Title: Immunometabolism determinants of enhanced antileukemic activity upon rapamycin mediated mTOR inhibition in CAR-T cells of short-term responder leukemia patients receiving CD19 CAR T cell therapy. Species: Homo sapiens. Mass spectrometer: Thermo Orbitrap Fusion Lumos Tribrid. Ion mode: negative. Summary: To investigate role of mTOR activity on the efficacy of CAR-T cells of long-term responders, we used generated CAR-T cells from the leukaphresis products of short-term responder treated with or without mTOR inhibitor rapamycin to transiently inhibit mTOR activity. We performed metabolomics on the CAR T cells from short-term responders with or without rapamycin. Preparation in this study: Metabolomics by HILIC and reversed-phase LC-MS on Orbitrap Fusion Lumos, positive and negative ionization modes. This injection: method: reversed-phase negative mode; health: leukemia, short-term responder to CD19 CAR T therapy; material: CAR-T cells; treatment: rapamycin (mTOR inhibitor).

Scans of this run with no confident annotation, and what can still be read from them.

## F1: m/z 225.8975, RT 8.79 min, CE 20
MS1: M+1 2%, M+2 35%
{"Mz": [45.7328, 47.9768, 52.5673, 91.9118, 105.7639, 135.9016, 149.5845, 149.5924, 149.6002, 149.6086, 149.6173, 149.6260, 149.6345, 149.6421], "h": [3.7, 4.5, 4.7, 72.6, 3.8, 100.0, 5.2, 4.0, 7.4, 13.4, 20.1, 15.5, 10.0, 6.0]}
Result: Reads as inorganic or metal-containing ion. This scan alone may not settle the call. (p = 0.78)

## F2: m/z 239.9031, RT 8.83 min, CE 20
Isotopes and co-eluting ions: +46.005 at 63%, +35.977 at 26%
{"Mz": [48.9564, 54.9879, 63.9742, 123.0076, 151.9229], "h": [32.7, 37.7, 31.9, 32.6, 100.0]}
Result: Reads as inorganic or metal-containing ion. (p = 0.65)

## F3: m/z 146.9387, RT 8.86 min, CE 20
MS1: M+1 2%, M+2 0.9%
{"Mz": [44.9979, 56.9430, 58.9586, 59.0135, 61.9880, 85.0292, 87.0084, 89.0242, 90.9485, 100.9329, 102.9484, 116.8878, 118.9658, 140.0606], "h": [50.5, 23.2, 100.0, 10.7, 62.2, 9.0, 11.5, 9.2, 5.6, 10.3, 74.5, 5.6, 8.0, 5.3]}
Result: Mass differences fit CO2 to 102.9484, CH2O2 to 100.9329.

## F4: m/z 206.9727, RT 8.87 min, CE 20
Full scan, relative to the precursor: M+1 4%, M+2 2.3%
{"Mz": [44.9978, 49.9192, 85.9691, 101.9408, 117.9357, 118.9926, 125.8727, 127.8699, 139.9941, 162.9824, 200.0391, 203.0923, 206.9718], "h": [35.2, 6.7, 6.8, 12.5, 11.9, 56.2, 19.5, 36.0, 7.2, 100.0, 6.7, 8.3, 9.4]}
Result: Reads as inorganic or metal-containing ion. (p = 0.80)

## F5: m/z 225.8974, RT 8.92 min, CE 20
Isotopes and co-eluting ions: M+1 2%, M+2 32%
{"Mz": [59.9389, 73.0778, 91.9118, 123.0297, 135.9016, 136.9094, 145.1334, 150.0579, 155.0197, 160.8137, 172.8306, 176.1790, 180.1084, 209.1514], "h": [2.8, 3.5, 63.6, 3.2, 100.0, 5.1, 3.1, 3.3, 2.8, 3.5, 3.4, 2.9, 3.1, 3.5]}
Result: Reads as inorganic or metal-containing ion. (p = 0.80)

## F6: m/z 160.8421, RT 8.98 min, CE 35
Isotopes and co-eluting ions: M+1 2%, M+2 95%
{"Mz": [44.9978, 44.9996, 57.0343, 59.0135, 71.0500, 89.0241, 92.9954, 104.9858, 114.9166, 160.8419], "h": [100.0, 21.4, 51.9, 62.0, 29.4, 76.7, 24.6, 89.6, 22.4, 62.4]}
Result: No confident match or formula.

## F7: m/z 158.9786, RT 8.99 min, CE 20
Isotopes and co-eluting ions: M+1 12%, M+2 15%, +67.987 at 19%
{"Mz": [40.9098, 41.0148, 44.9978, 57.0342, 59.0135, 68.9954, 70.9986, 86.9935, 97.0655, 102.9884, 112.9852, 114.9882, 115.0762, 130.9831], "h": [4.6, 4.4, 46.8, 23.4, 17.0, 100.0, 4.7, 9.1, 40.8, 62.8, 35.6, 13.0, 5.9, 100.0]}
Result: Probably not a sample metabolite as such: magnesium adduct ion, MgC4H2NO3Na-. (p = 0.52)

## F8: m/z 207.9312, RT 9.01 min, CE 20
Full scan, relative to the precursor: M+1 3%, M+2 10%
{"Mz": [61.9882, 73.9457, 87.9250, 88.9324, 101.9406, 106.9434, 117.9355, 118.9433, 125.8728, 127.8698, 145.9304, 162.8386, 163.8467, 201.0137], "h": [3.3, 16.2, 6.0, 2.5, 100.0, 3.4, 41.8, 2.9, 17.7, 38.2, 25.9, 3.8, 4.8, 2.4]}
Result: Reads as inorganic or metal-containing ion. (p = 0.80)

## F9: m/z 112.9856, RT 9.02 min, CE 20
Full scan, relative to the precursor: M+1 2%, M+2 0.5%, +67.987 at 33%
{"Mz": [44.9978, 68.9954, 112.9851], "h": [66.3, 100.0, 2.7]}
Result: Likely Trifluoroacetic acid, O=C(O)C(F)(F)F (C2HF3O2, [M-H]-). (p = 0.81).
Chance of each structure for C2HF3O2 [M-H]-: Trifluoroacetic acid, O=C(O)C(F)(F)F 81%; none of these 19%
Fragment ions: m/z 68.9954 CF3- loss of CO2; m/z 112.9851 C2F3O2- precursor

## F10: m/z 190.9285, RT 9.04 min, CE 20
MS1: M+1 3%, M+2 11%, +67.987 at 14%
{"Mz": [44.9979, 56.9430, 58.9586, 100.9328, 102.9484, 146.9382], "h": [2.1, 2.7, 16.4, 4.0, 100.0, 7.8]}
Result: Reads as inorganic or metal-containing ion. (p = 0.80)

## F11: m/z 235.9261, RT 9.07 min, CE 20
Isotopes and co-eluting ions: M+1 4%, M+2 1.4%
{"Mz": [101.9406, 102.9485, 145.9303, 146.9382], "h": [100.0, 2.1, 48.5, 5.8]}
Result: Reads as inorganic or metal-containing ion. (p = 0.80)

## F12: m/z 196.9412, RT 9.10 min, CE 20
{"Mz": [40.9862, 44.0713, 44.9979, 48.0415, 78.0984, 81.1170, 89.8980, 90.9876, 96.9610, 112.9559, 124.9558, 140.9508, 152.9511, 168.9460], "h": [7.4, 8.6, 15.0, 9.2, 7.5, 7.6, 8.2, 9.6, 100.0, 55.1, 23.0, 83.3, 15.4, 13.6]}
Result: Reads as inorganic or metal-containing ion. (p = 0.80)

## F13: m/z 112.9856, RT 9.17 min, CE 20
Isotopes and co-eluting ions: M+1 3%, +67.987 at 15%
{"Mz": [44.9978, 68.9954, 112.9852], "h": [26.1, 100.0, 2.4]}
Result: Likely Trifluoroacetic acid, O=C(O)C(F)(F)F (C2HF3O2, [M-H]-). Class: Carboxylic acids and derivatives. (p = 0.81).
Chance of each structure for C2HF3O2 [M-H]-: Trifluoroacetic acid, O=C(O)C(F)(F)F 81%; none of these 19%
Fragment ions: m/z 68.9954 CF3- loss of CO2; m/z 112.9852 C2F3O2- precursor

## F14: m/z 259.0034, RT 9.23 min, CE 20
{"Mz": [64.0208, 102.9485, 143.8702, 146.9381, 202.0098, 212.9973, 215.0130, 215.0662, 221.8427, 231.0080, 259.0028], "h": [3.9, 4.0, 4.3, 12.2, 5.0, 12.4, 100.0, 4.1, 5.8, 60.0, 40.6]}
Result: Mass differences fit CO to 231.0080, CO2 to 215.0130, CH2O2 to 212.9973. Ranked ion formulas (unconfirmed): C8H7N2O6S-, score 0.40.

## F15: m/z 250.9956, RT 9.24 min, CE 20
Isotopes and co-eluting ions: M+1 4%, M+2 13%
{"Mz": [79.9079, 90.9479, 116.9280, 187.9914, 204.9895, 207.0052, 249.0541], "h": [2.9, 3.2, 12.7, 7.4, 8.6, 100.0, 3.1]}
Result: Mass differences fit CO2 to 207.0052. Ranked ion formulas (unconfirmed): C10H7N2O2S2-, score 0.82. Under C10H7N2O2S2-: fragment formulas: 207.0052 C9H7N2S2-, 204.9895 C9H5N2S2-.
